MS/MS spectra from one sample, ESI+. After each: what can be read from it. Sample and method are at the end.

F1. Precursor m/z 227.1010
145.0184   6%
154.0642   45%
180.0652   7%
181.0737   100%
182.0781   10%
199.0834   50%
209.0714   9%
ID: Formula candidates: C10H15N2O4+ (score 0.12, explains 76%). Observed at 3.6 min.

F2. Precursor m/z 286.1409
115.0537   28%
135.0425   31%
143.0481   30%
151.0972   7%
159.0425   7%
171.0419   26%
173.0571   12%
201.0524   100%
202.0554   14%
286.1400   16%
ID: Best ion formula, uncertain: C17H20NO3+. Likely class: Benzodioxoles. A better scan would help confirm this. Estimated probability 0.89. Observed at 6.7 min.
Peak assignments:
- 201.0524 C12H9O3+ (C5H11N lost)
- 171.0419 C11H7O2+
- 159.0425 C10H7O2+
- 143.0481 C10H7O+
- 135.0425 C8H7O2+
- 115.0537 C9H7+

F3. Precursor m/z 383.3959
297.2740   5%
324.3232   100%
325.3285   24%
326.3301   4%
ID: [M]+ of C24H51N2O; a weak lead is trimethyl-[3-(octadecanoylamino)propyl]azanium, CCCCCCCCCCCCCCCCCC(=O)NCCC[N+](C)(C)C or something close to it. Likely class: Fatty Acyls. Estimated probability 0.51. Observed at 8.6 min.
Ranked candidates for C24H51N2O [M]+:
- trimethyl-[3-(octadecanoylamino)propyl]azanium, CCCCCCCCCCCCCCCCCC(=O)NCCC[N+](C)(C)C 0.42
- trimethyl-[2-[methyl(octadecanoyl)amino]ethyl]azanium, CCCCCCCCCCCCCCCCCC(=O)N(C)CC[N+](C)(C)C 0.04
- something else 0.54
Peak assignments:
- 324.3232 C21H42NO+ (C3H9N lost)

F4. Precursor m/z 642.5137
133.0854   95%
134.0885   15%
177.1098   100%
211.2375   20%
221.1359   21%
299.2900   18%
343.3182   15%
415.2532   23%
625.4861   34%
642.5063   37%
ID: Ion C33H72NO10+, likely [M+NH4]+ of C33H68O10; structure open. Likely class: Organooxygen compounds. Estimated probability 0.98. Observed at 10.0 min.
Ranked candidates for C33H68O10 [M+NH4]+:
- CCCCCCCCCCCCCCCOCCOCCOCCOCCOCCOCCOCCOCCOCCO 0.45
- something else 0.55
Peak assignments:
- 625.4861 C33H69O10+ (NH3 lost)
- 415.2532 C18H39O10+
- 343.3182 C21H43O3+
- 221.1359 C10H21O5+
- 133.0854 C6H13O3+

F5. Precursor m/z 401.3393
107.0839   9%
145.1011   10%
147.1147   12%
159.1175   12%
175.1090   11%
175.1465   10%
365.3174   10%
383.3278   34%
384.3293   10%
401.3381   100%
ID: Ion C27H45O2+, likely [M+H]+ of C27H44O2; structure open. Likely class: Steroids and steroid derivatives. Estimated probability 0.79. Observed at 10.9 min.
Ranked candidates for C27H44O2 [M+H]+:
- alfacalcidol, C=C1C(=CC=C2CCCC3(C)C2CCC3C(C)CCCC(C)C)CC(O)CC1O 0.46
- CC(C)CCCC(C)C1CCC2C(=CC=C3CC(=O)C(C)C(O)C3)CCCC21C 0.09
- C=C1CC(O)C(O)CC1=CC=C1CCCC2(C)C1CCC2C(C)CCCC(C)C 0.06
- 5alpha-Cholestane-3,6-dione, CC(C)CCCC(C)C1CCC2C3CC(=O)C4CC(=O)CCC4(C)C3CCC12C 0.05
- 7alpha-Hydroxy-4-cholesten-3-one, CC(C)CCCC(C)C1CCC2C3C(O)C=C4CC(=O)CCC4(C)C3CCC12C 0.05
- something else 0.29
Peak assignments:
- 401.3381 C27H45O2+ (precursor)
- 383.3278 C27H43O+ (H2O lost)
- 365.3174 C27H41+ (2 H2O lost)
- 175.1465 C13H19+
- 159.1175 C12H15+
- 145.1011 C11H13+
- 107.0839 C8H11+

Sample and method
Source given for the study: Homo sapiens
Acquired on: maXis
Run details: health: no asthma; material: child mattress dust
Dataset: Mattress Dust
Keywords: asthma
Accession: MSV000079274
